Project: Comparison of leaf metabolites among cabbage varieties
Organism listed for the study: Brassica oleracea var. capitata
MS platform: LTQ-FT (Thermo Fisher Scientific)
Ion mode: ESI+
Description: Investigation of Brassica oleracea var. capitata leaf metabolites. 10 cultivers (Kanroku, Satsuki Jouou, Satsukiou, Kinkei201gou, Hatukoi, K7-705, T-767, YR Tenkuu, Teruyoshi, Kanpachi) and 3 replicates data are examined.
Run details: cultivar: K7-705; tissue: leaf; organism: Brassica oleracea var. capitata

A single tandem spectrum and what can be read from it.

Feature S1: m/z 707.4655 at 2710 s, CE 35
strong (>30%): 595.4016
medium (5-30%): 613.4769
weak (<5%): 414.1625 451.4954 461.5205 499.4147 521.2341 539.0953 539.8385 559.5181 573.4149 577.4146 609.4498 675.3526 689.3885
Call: Best ion formula, uncertain: C38H69NaO8P+. This ion alone may not settle the call.
